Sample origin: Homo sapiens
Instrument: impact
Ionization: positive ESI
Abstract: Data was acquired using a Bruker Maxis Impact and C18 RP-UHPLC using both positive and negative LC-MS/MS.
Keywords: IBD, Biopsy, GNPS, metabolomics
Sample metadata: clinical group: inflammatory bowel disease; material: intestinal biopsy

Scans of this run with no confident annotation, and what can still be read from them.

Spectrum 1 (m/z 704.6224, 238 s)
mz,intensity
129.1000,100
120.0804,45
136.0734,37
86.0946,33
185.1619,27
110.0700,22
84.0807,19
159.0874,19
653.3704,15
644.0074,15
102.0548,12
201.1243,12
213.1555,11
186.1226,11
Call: By mass alone: 110.0700 C5H8N3+, 102.0548 C4H8NO2+, 84.0807 C5H10N+. Often a marker: 110.0700 (histidine immonium), 84.0807 (lysine or pipecolate immonium); isomers are possible. No formula scored well. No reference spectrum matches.

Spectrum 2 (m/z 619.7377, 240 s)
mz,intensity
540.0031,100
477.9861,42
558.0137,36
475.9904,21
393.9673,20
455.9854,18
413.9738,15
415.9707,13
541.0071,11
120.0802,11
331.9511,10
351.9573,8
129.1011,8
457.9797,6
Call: No formula scored well. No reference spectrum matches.

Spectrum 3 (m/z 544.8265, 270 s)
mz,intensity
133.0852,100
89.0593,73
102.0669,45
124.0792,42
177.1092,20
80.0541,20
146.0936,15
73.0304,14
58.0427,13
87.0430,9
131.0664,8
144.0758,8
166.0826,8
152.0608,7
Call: By mass alone: 144.0758 C5H10N3O2+, 133.0852 C6H13O3+, 89.0593 C4H9O2+, 87.0430 C4H7O2+. Often a marker: 133.0852 (polyethylene glycol unit), 89.0593 (polyethylene glycol unit); isomers are possible. No formula scored well. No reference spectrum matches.

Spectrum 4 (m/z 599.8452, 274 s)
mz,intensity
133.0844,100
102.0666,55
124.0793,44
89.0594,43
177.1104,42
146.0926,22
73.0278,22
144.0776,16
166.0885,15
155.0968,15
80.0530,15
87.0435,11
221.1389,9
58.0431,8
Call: By mass alone: 89.0594 C4H9O2+, 87.0435 C4H7O2+, 73.0278 C3H5O2+. Often a marker: 89.0594 (polyethylene glycol unit); isomers are possible. No formula scored well. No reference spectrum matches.

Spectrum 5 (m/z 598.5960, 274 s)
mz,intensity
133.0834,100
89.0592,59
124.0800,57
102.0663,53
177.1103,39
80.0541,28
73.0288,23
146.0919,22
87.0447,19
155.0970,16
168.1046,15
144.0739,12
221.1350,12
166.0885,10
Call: By mass alone: 89.0592 C4H9O2+. Often a marker: 89.0592 (polyethylene glycol unit); isomers are possible. No formula scored well. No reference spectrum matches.

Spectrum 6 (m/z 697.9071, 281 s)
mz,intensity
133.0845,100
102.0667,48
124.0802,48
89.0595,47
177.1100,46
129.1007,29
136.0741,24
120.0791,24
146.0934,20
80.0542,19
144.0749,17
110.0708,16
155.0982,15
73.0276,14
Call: By mass alone: 144.0749 C5H10N3O2+, 89.0595 C4H9O2+, 73.0276 C3H5O2+. Often a marker: 89.0595 (polyethylene glycol unit); isomers are possible. No formula scored well. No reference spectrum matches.

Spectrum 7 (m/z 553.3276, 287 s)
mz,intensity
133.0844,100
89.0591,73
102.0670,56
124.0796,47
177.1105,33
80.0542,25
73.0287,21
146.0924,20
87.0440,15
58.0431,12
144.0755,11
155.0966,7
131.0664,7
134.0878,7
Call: By mass alone: 144.0755 C5H10N3O2+, 89.0591 C4H9O2+, 87.0440 C4H7O2+. Often a marker: 89.0591 (polyethylene glycol unit); isomers are possible. No formula scored well. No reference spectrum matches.

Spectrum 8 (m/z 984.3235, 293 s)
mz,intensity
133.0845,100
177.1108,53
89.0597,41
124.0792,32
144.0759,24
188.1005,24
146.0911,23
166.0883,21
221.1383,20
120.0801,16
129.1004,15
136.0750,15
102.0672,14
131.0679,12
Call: By mass alone: 146.0911 C5H12N3O2+, 136.0750 C8H10NO+. No formula scored well. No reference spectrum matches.

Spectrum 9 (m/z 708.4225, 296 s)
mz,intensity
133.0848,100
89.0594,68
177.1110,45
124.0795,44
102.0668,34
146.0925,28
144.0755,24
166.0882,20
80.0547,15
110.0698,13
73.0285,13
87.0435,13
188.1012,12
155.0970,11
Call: By mass alone: 144.0755 C5H10N3O2+, 133.0848 C6H13O3+, 110.0698 C5H8N3+, 89.0594 C4H9O2+, 87.0435 C4H7O2+, 73.0285 C3H5O2+. Often a marker: 133.0848 (polyethylene glycol unit), 89.0594 (polyethylene glycol unit); isomers are possible. No formula scored well. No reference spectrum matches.

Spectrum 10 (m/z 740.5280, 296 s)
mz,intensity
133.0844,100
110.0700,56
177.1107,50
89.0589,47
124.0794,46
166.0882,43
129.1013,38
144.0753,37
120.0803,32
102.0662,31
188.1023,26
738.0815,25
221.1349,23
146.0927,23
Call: By mass alone: 144.0753 C5H10N3O2+, 110.0700 C5H8N3+, 89.0589 C4H9O2+. Often a marker: 110.0700 (histidine immonium), 89.0589 (polyethylene glycol unit); isomers are possible. No formula scored well. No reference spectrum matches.

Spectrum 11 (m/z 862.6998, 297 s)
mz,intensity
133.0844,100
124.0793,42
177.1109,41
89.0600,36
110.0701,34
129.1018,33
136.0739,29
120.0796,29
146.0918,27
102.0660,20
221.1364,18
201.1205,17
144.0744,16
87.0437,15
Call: By mass alone: 110.0701 C5H8N3+, 87.0437 C4H7O2+. Often a marker: 110.0701 (histidine immonium); isomers are possible. No formula scored well. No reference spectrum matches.

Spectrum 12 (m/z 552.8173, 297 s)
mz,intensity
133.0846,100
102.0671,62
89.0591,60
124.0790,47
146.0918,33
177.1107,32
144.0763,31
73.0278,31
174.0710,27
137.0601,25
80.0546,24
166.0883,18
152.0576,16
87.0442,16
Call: By mass alone: 133.0846 C6H13O3+, 89.0591 C4H9O2+, 73.0278 C3H5O2+. Often a marker: 133.0846 (polyethylene glycol unit), 89.0591 (polyethylene glycol unit); isomers are possible. No formula scored well. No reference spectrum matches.

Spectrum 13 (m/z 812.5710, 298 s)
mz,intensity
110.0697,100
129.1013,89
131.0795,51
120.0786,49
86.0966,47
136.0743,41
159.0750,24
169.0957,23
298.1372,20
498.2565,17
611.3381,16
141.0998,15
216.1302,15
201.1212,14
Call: By mass alone: 169.0957 C8H13N2O2+, 159.0750 C6H11N2O3+, 110.0697 C5H8N3+. Often a marker: 110.0697 (histidine immonium); isomers are possible. No formula scored well. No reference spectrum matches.

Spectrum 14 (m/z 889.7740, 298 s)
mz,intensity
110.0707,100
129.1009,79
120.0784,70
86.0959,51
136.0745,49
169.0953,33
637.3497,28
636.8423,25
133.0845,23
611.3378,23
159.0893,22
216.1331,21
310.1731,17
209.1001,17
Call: By mass alone: 136.0745 C8H10NO+, 86.0959 C5H12N+. Often a marker: 136.0745 (tyrosine immonium), 86.0959 (leucine or isoleucine immonium); isomers are possible. No formula scored well. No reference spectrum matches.

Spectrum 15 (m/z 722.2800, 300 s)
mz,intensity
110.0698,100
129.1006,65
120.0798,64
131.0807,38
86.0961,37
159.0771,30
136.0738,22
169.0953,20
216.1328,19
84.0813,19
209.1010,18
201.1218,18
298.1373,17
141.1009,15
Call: By mass alone: 141.1009 C7H13N2O+, 131.0807 C5H11N2O2+, 110.0698 C5H8N3+, 86.0961 C5H12N+. Often a marker: 110.0698 (histidine immonium), 86.0961 (leucine or isoleucine immonium); isomers are possible. No formula scored well. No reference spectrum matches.

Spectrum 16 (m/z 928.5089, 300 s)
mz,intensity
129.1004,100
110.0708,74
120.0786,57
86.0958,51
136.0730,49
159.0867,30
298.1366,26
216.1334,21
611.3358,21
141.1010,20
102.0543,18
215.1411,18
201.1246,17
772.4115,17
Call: By mass alone: 141.1010 C7H13N2O+, 102.0543 C4H8NO2+, 86.0958 C5H12N+. Often a marker: 86.0958 (leucine or isoleucine immonium); isomers are possible. No formula scored well. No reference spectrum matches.

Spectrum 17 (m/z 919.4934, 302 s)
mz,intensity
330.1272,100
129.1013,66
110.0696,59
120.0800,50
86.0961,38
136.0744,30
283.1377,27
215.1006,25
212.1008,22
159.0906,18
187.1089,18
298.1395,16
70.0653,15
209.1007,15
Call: By mass alone: 159.0906 C10H11N2+, 136.0744 C8H10NO+, 86.0961 C5H12N+, 70.0653 C4H8N+. Often a marker: 159.0906 (tryptophan immonium), 136.0744 (tyrosine immonium), 86.0961 (leucine or isoleucine immonium); isomers are possible. No formula scored well. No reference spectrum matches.

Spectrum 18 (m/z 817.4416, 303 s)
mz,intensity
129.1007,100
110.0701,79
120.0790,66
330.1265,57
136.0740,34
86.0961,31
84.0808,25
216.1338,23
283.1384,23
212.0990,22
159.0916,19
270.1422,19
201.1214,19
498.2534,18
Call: By mass alone: 110.0701 C5H8N3+, 86.0961 C5H12N+, 84.0808 C5H10N+. Often a marker: 110.0701 (histidine immonium), 86.0961 (leucine or isoleucine immonium), 84.0808 (lysine or pipecolate immonium); isomers are possible. No formula scored well. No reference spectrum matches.

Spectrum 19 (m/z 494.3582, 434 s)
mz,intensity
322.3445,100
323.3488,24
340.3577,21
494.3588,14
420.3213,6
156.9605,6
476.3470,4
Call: Likely formula C25H52NO6P ([M+H]+, ion C25H53NO6P+). This scan alone may not settle the call.
Peaks: 322.3445 = C22H44N+; 420.3213 = C22H47NO4P+ (loss of C3H6O2); 476.3470 = C25H51NO5P+ (loss of H2O); 494.3588 = C25H53NO6P+ (precursor)

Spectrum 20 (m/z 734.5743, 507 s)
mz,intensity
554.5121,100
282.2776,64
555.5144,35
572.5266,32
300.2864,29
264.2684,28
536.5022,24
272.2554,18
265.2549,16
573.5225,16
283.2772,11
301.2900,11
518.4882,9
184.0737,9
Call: Likely formula C40H79NO10 ([M+H]+, ion C40H80NO10+). Likely class: Sphingolipids. This scan alone may not settle the call.
Peaks: 184.0737 = C12H10NO+; 272.2554 = C16H34NO2+; 282.2776 = C18H36NO+; 300.2864 = C18H38NO2+; 554.5121 = C34H68NO4+

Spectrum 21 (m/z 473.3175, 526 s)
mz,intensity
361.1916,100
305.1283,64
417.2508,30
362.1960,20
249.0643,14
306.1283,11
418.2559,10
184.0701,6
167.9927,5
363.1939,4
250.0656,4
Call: Likely formula C29H45O3P ([M+H]+, ion C29H46O3P+).
